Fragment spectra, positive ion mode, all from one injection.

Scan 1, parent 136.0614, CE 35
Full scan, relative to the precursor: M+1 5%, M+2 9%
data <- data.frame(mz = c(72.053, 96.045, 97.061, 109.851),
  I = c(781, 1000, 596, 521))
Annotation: Best ion formula, uncertain: C5H6N5+. Much of the strong signal is not assigned to this ion. tR 4.1 min.

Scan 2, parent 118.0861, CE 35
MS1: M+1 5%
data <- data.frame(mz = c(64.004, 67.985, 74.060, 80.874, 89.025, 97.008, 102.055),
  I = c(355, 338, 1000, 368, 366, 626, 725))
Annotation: Ion formula C5H12NO2+; adduct and structure open. A better scan would help confirm this. Much of the strong signal is not assigned to this ion. tR 21.4 min.

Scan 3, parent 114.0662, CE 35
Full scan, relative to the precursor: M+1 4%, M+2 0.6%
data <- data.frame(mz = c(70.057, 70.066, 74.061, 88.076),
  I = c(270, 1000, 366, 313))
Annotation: Ion C4H8N3O+, likely [M+H]+ of C4H7N3O; structure open. tR 4.0 min.

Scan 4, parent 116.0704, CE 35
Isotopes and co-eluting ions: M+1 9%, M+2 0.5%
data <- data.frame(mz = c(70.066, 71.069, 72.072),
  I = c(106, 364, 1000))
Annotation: Neutral losses: CH2O2 to 70.066. Best ion formula, uncertain: C5H10NO2+. Much of the strong signal is not assigned to this ion. tR 6.1 min.

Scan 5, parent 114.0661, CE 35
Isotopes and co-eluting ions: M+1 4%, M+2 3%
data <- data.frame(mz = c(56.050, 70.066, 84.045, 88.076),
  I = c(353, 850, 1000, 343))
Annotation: Best ion formula, uncertain: C4H8N3O+. A better scan would help confirm this. tR 4.4 min.

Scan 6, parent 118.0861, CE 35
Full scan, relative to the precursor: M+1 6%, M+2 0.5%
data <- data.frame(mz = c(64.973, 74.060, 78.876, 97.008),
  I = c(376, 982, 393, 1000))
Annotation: Ion formula C5H12NO2+; adduct and structure open. Much of the strong signal is not assigned to this ion. tR 20.6 min.

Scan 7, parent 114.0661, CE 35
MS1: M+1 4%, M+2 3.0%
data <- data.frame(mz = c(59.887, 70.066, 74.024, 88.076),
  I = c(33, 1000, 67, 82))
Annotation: Ion C4H8N3O+, likely [M+H]+ of C4H7N3O; structure open. tR 7.7 min.

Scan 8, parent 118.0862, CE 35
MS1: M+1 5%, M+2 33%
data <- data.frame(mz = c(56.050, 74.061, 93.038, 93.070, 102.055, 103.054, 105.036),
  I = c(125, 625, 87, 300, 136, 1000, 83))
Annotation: Ion formula C5H12NO2+; adduct and structure open. Much of the strong signal is not assigned to this ion. tR 3.6 min.

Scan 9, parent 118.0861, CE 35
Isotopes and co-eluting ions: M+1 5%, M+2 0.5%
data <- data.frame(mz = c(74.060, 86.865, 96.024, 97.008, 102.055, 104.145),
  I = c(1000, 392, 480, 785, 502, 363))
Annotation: Best ion formula, uncertain: C5H12NO2+. Much of the strong signal is not assigned to this ion. tR 21.0 min.

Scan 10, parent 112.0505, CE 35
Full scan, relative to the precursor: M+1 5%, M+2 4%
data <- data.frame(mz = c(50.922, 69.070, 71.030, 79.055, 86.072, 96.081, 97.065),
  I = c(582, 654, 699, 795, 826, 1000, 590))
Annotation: Ion formula C4H6N3O+; adduct and structure open. A better scan would help confirm this. Much of the strong signal is not assigned to this ion. tR 5.7 min.

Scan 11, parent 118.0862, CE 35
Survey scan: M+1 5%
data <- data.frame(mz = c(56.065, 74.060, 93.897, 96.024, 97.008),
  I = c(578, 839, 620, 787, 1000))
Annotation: Best ion formula, uncertain: C5H12NO2+. Much of the strong signal is not assigned to this ion. tR 20.2 min.

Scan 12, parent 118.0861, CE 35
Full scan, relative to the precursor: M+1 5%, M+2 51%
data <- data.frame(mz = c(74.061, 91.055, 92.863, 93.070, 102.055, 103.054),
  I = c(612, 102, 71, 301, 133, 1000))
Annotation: Ion formula C5H12NO2+; adduct and structure open. Much of the strong signal is not assigned to this ion. tR 4.4 min.

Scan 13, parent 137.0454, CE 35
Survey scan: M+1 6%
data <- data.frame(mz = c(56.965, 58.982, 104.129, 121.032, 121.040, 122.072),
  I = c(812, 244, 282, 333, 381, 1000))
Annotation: Best ion formula, uncertain: C5H5N4O+. A better scan would help confirm this. Much of the strong signal is not assigned to this ion. tR 4.3 min.

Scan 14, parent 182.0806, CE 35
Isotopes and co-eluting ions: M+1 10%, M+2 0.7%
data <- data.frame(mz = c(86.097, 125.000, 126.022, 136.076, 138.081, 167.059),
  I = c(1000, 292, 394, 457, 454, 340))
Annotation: Neutral losses: CH2O2 to 136.076. Ion formula C9H12NO3+; adduct and structure open. Much of the strong signal is not assigned to this ion. tR 6.4 min.

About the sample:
Species: Mus musculus
Mass spectrometer: Thermo Q Exactive Orbitrap
Material: fetal brain
Time: embryonic day 18
Genotype: wild type dam
Health: normal pregnancy (euglycemic)
Treatment: 13C-glucose infusion of dam for 3 hours
Title: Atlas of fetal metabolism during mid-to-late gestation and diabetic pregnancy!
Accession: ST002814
